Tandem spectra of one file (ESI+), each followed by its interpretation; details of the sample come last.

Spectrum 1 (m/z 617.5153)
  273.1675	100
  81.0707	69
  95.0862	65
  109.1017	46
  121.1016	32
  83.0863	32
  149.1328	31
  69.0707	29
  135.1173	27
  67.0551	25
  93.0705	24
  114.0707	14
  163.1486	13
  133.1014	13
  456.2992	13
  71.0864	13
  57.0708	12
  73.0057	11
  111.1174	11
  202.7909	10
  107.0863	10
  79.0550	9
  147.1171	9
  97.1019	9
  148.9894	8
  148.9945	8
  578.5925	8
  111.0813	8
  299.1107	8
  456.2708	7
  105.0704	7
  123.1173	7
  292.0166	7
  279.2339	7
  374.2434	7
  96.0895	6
By mass alone: 163.1486 C12H19+, 149.1328 C11H17+, 147.1171 C11H15+, 133.1014 C10H13+, 123.1173 C9H15+, 121.1016 C9H13+, 111.1174 C8H15+, 111.0813 C7H11O+, 109.1017 C8H13+, 107.0863 C8H11+, 105.0704 C8H9+, 97.1019 C7H13+, 95.0862 C7H11+, 93.0705 C7H9+, 83.0863 C6H11+, 81.0707 C6H9+, 79.0550 C6H7+, 71.0864 C5H11+, 69.0707 C5H9+, 67.0551 C5H7+, 57.0708 C4H9+. Formula: undetermined. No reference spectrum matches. tR 66.8 min.

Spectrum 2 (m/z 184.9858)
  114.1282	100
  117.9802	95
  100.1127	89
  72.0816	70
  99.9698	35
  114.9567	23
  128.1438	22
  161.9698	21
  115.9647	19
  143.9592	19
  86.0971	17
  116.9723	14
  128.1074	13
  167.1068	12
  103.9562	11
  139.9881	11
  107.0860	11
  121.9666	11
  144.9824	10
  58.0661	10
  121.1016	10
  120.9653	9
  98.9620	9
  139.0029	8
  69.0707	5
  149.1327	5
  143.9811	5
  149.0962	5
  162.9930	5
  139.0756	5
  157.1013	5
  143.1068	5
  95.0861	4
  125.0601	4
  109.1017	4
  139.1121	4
Formula: undetermined. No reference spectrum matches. tR 65.7 min.

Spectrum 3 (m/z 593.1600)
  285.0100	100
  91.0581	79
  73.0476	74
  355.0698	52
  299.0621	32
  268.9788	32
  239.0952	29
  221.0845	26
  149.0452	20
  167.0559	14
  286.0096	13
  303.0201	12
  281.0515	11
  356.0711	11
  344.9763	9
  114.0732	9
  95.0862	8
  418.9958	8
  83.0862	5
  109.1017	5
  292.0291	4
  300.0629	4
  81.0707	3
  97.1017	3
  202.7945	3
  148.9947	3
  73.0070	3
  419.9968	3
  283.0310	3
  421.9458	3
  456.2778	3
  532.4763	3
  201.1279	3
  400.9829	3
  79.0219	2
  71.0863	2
By mass alone: 149.0452 C5H9O5+, 95.0862 C7H11+. Formula: undetermined. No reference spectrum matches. tR 65.7 min.

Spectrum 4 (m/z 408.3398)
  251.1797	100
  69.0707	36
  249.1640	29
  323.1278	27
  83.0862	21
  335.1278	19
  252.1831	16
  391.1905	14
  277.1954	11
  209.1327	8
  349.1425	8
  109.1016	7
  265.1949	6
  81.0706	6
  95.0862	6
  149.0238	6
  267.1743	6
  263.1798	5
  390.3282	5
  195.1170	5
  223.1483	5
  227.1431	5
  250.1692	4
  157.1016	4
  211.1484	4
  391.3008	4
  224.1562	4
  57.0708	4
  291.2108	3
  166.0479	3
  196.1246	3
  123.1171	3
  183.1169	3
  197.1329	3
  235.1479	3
By mass alone: 109.1016 C8H13+, 95.0862 C7H11+, 83.0862 C6H11+, 81.0706 C6H9+, 69.0707 C5H9+. Formula: undetermined. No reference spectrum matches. tR 66.2 min.

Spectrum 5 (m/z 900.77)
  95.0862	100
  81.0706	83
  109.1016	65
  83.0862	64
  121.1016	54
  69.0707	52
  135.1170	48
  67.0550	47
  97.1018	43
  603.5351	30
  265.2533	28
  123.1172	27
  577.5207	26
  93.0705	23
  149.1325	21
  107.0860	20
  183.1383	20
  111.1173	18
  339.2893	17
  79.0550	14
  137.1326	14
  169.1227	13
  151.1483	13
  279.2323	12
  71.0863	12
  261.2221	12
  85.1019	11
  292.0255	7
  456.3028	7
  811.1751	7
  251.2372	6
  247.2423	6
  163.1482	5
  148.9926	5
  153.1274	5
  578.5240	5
By mass alone: 163.1482 C12H19+, 151.1483 C11H19+, 149.1325 C11H17+, 137.1326 C10H17+, 123.1172 C9H15+, 121.1016 C9H13+, 111.1173 C8H15+, 109.1016 C8H13+, 107.0860 C8H11+, 97.1018 C7H13+, 95.0862 C7H11+, 93.0705 C7H9+, 85.1019 C6H13+, 83.0862 C6H11+, 81.0706 C6H9+, 79.0550 C6H7+, 71.0863 C5H11+, 69.0707 C5H9+, 67.0550 C5H7+. Formula: undetermined. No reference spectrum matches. tR 66.5 min.

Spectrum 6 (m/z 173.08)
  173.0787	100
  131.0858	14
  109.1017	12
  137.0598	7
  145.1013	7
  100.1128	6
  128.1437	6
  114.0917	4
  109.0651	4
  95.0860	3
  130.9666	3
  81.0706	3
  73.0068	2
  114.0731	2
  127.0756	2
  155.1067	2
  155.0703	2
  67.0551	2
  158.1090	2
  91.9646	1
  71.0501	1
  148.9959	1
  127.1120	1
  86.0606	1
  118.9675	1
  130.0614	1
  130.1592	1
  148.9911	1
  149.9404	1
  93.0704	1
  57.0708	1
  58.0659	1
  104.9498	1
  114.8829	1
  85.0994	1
By mass alone: 109.0651 C7H9O+, 95.0860 C7H11+, 93.0704 C7H9+, 81.0706 C6H9+, 71.0501 C4H7O+, 67.0551 C5H7+, 57.0708 C4H9+. Formula: undetermined. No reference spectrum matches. tR 66.1 min.

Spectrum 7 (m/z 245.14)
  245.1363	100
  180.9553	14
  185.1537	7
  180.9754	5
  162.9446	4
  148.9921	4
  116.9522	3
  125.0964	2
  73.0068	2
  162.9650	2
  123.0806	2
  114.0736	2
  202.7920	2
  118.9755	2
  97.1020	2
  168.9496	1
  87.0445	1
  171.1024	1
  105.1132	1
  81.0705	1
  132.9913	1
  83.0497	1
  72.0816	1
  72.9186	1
By mass alone: 171.1024 C9H15O3+, 125.0964 C8H13O+, 105.1132 C3H13N4+, 97.1020 C7H13+, 87.0445 C4H7O2+, 83.0497 C5H7O+, 81.0705 C6H9+, 72.0816 C4H10N+. Formula: undetermined. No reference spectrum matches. tR 65.9 min.

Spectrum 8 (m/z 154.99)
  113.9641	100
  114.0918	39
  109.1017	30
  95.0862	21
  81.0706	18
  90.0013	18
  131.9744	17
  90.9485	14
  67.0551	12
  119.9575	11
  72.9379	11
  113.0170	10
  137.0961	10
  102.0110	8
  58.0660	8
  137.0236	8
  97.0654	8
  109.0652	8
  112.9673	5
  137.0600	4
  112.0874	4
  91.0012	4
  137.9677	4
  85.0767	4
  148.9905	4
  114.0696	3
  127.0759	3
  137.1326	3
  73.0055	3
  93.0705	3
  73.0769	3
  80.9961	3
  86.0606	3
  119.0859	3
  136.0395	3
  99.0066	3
Formula: undetermined. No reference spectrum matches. tR 66.3 min.

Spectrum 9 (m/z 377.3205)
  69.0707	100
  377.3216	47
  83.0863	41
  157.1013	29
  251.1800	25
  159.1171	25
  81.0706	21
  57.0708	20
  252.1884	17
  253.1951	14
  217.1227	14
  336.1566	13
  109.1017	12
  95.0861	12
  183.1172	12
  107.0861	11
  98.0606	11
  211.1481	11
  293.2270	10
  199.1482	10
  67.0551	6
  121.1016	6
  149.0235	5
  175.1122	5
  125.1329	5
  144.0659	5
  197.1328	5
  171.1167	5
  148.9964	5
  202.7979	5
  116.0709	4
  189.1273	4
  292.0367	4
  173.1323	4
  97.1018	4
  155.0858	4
By mass alone: 159.1171 C12H15+, 157.1013 C12H13+, 121.1016 C9H13+, 109.1017 C8H13+, 107.0861 C8H11+, 98.0606 C5H8NO+, 95.0861 C7H11+, 83.0863 C6H11+, 81.0706 C6H9+, 69.0707 C5H9+, 67.0551 C5H7+, 57.0708 C4H9+. Formula: undetermined. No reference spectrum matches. tR 67.0 min.

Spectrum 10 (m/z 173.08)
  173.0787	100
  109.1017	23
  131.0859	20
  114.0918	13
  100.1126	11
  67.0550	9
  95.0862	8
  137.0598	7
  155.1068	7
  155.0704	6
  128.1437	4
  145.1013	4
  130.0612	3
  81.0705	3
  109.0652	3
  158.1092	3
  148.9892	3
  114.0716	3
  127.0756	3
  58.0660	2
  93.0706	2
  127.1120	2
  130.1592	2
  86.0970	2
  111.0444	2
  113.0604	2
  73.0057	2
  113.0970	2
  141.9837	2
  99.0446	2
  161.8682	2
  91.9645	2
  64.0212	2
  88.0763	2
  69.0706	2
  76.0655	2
By mass alone: 113.0970 C7H13O+, 113.0604 C6H9O2+, 111.0444 C6H7O2+, 109.0652 C7H9O+, 99.0446 C5H7O2+, 95.0862 C7H11+, 93.0706 C7H9+, 81.0705 C6H9+, 69.0706 C5H9+, 67.0550 C5H7+. Formula: undetermined. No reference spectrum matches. tR 66.9 min.

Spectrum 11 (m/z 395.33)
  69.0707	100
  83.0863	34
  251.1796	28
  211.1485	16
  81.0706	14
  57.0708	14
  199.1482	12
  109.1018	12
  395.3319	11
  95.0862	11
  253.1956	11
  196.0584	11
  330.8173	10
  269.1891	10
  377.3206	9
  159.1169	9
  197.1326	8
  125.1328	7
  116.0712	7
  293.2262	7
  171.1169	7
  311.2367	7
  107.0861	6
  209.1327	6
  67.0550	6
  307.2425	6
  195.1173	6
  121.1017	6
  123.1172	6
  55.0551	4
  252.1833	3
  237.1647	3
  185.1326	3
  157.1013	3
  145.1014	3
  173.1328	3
By mass alone: 171.1169 C13H15+, 159.1169 C12H15+, 125.1328 C9H17+, 123.1172 C9H15+, 121.1017 C9H13+, 116.0712 C5H10NO2+, 109.1018 C8H13+, 107.0861 C8H11+, 95.0862 C7H11+, 83.0863 C6H11+, 81.0706 C6H9+, 69.0707 C5H9+, 67.0550 C5H7+, 57.0708 C4H9+. Formula: undetermined. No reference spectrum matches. tR 66.9 min.

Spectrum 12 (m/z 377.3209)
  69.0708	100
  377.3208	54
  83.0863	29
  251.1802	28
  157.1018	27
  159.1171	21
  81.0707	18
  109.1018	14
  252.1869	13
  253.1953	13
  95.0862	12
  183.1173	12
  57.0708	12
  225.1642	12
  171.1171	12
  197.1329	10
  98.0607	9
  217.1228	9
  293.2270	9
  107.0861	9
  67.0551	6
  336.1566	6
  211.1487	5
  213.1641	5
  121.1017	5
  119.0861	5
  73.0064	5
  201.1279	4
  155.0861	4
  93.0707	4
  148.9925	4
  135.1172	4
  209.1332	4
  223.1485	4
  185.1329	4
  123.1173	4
By mass alone: 171.1171 C13H15+, 159.1171 C12H15+, 157.1018 C12H13+, 121.1017 C9H13+, 119.0861 C9H11+, 109.1018 C8H13+, 107.0861 C8H11+, 98.0607 C5H8NO+, 95.0862 C7H11+, 83.0863 C6H11+, 81.0707 C6H9+, 69.0708 C5H9+, 67.0551 C5H7+, 57.0708 C4H9+. Formula: undetermined. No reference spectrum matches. tR 66.6 min.

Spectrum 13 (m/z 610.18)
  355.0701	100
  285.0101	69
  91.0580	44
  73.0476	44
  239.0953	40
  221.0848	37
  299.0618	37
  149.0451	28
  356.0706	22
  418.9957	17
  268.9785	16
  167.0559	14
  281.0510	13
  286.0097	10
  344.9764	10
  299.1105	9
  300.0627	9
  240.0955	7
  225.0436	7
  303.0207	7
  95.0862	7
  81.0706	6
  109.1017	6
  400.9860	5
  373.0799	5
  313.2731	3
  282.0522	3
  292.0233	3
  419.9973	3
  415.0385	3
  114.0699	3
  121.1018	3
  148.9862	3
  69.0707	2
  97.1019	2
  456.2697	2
By mass alone: 109.1017 C8H13+, 95.0862 C7H11+, 81.0706 C6H9+. Formula: undetermined. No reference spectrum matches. tR 65.9 min.

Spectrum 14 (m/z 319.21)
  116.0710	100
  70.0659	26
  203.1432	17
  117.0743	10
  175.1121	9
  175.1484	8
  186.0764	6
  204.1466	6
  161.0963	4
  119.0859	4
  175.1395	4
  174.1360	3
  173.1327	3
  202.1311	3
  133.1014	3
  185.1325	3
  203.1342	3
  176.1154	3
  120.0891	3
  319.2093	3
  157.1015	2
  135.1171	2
By mass alone: 116.0710 C5H10NO2+, 70.0659 C4H8N+. Formula: undetermined. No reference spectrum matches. tR 66.2 min.

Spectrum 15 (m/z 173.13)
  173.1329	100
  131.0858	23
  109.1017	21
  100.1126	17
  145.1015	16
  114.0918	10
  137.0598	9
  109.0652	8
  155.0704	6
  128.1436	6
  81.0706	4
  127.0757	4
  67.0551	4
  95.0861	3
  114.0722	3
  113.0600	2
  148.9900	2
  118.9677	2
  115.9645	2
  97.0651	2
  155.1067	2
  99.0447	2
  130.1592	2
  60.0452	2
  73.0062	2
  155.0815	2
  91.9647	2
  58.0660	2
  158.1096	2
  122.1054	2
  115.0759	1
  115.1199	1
By mass alone: 127.0757 C7H11O2+, 115.0759 C6H11O2+, 114.0918 C6H12NO+, 113.0600 C6H9O2+, 109.1017 C8H13+, 100.1126 C6H14N+, 99.0447 C5H7O2+, 97.0651 C6H9O+, 95.0861 C7H11+, 81.0706 C6H9+, 67.0551 C5H7+, 60.0452 C2H6NO+, 58.0660 C3H8N+. Formula: undetermined. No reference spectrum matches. tR 65.7 min.

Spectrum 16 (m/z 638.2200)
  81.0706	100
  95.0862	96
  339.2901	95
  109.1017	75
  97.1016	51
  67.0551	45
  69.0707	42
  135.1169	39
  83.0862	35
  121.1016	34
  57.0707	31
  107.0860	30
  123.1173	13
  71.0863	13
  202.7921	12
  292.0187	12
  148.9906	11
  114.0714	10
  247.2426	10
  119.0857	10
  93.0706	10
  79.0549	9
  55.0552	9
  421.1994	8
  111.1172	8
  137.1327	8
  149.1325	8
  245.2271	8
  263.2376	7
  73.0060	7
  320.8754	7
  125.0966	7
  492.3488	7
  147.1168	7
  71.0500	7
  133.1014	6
By mass alone: 149.1325 C11H17+, 147.1168 C11H15+, 137.1327 C10H17+, 133.1014 C10H13+, 125.0966 C8H13O+, 123.1173 C9H15+, 121.1016 C9H13+, 119.0857 C9H11+, 111.1172 C8H15+, 109.1017 C8H13+, 107.0860 C8H11+, 97.1016 C7H13+, 95.0862 C7H11+, 93.0706 C7H9+, 83.0862 C6H11+, 81.0706 C6H9+, 79.0549 C6H7+, 71.0863 C5H11+, 71.0500 C4H7O+, 69.0707 C5H9+, 67.0551 C5H7+, 57.0707 C4H9+, 55.0552 C4H7+. Formula: undetermined. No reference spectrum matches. tR 65.5 min.

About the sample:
Organism: Aspergillus aculeatus
Acquired on: Q Exactive
Data set: FAC-MS A terreus
MassIVE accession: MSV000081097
